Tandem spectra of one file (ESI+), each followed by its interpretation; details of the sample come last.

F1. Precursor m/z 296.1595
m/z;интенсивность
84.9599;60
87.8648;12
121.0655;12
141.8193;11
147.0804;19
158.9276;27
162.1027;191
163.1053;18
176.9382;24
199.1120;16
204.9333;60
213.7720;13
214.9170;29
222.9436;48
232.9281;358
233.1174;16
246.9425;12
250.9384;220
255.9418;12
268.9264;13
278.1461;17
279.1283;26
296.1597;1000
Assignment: Reads as inorganic or metal-containing ion. Estimated probability 0.80. Elutes at 214 s.

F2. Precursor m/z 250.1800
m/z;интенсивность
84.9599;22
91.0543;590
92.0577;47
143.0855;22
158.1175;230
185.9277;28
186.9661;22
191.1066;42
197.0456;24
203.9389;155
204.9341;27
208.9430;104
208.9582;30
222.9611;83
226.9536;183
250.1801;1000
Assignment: C15H24NO2+; most likely C15H24NO2 as [M]+. No structure assigned. Estimated probability 0.88. Elutes at 218 s.
Assigned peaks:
  m/z 250.1801 precursor
  m/z 191.1066 C12H15O2+ (C3H9N lost)
  m/z 158.1175 C8H16NO2+ (C7H8 lost)
  m/z 91.0543 C7H7+ (C8H17NO2 lost)
Ranked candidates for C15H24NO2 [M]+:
  C[N+](C)(CCCCCC(=O)O)Cc1ccccc1 (in silico) 17%
  not listed 83%

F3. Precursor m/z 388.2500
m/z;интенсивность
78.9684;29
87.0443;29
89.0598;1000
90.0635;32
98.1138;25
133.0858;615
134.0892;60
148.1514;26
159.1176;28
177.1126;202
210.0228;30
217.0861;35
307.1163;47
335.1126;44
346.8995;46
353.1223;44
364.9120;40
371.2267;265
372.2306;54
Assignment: Ranked ion formulas (unconfirmed): C20H38NO4S+, score 0.31. Elutes at 200 s.

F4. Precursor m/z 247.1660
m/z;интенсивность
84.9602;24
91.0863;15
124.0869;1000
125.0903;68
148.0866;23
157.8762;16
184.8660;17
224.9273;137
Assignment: Best ion formula, uncertain: C12H19N6+. Estimated probability 0.57. Elutes at 245 s.
Assigned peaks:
  m/z 124.0869 C6H10N3+ (C6H9N3 lost)

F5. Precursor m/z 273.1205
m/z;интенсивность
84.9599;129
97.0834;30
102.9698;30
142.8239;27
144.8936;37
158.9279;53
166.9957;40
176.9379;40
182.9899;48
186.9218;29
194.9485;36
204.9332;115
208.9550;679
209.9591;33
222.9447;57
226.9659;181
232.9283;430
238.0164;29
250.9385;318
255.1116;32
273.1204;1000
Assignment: Best ion formula, uncertain: C13H18N2NaO3+. Another ion of the same compound would help confirm this. Much of the strong signal is not assigned to this ion. Elutes at 206 s.

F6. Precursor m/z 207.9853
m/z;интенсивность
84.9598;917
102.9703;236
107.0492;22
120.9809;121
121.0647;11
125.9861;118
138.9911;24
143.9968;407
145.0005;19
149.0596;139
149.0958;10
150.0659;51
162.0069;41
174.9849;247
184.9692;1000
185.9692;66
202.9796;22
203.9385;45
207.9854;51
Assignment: Reads as inorganic or metal-containing ion. Estimated probability 0.80. Elutes at 217 s.

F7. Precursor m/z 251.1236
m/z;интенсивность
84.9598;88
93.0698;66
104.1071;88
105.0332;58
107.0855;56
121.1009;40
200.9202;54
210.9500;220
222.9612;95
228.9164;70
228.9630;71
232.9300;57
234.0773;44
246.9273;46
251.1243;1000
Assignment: Unassigned. Elutes at 226 s.

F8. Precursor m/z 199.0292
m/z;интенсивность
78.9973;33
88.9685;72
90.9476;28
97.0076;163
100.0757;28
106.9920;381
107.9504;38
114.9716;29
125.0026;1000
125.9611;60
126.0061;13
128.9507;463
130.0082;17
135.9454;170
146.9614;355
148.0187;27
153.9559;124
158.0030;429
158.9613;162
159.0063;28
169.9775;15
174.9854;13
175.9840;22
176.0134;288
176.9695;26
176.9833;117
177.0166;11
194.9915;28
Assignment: Reads as inorganic or metal-containing ion. This scan alone may not settle the call. Estimated probability 0.78. Elutes at 247 s.

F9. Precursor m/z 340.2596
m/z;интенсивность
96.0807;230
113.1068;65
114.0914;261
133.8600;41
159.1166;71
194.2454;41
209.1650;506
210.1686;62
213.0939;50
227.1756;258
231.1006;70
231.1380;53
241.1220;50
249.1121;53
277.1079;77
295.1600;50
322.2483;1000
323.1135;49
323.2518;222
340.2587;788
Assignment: [M+H]+ of C18H33N3O3, probably O=C1CCCCCNC(=O)CCCCCNC(=O)CCCCCN1. Likely class: Lactams. Estimated probability 0.72. Elutes at 225 s.
Assigned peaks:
  m/z 340.2587 precursor
  m/z 322.2483 C18H32N3O2+ (H2O lost)
  m/z 227.1756 C12H23N2O2+ (C6H11NO lost)
  m/z 209.1650 C12H21N2O+ (C6H13NO2 lost)
  m/z 159.1166 C12H15+ (C6H19N3O3 lost)
  m/z 114.0914 C6H12NO+
  m/z 113.1068 C6H13N2+
  m/z 96.0807 C6H10N+
Ranked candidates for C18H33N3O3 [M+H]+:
  O=C1CCCCCNC(=O)CCCCCNC(=O)CCCCCN1 72%
  not listed 28%

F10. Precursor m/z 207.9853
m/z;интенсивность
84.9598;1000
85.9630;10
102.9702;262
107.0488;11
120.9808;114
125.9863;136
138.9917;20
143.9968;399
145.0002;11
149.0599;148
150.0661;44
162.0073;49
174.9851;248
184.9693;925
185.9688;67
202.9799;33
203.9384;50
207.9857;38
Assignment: Reads as inorganic or metal-containing ion. Estimated probability 0.80. Elutes at 243 s.

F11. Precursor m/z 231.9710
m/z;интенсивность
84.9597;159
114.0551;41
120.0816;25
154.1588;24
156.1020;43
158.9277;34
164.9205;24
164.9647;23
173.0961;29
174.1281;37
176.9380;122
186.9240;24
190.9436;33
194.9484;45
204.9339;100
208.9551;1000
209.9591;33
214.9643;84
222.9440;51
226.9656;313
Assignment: Reads as inorganic or metal-containing ion. This scan alone may not settle the call. Estimated probability 0.78. Elutes at 194 s.

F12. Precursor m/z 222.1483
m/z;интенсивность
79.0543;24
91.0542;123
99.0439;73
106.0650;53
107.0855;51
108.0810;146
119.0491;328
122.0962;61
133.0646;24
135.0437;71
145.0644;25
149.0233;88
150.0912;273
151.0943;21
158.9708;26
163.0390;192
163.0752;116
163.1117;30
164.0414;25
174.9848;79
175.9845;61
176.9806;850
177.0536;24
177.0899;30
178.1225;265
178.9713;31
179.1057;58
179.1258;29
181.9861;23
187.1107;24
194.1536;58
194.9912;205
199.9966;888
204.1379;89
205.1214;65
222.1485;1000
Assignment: Ion formula C13H20NO2+; adduct and structure open. This scan alone may not settle the call. Elutes at 214 s.

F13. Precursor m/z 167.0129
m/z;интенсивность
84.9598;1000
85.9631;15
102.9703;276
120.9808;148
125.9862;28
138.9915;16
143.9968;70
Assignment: Reads as inorganic or metal-containing ion. Estimated probability 0.80. Elutes at 218 s.

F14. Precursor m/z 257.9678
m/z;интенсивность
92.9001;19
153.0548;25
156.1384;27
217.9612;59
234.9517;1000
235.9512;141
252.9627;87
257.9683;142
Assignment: Reads as inorganic or metal-containing ion. Estimated probability 0.80. Elutes at 194 s.

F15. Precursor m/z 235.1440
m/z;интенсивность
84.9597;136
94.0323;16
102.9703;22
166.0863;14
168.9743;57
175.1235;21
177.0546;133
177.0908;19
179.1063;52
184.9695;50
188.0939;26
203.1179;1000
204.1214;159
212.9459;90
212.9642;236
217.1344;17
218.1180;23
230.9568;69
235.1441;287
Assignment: Best ion formula, uncertain: C13H19N2O2+. Estimated probability 0.81. Elutes at 216 s.
Assigned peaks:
  m/z 235.1441 precursor
  m/z 203.1179 C12H15N2O+ (CH4O lost)
  m/z 179.1063 C11H15O2+ (C2H4N2 lost)

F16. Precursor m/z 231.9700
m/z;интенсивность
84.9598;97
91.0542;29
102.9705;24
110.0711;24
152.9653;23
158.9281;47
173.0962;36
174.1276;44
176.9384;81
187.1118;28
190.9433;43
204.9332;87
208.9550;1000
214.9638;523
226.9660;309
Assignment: Reads as inorganic or metal-containing ion. Estimated probability 0.80. Elutes at 217 s.

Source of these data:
Source given for the study: environmental samples
Acquired on: Q Exactive
Preparation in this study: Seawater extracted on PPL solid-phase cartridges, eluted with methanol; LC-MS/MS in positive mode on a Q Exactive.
Extract: PPL solid-phase extraction
Material: seawater dissolved organic matter
Method: positive mode
Dataset: Marine DOM Hawaii K-Bay Survey
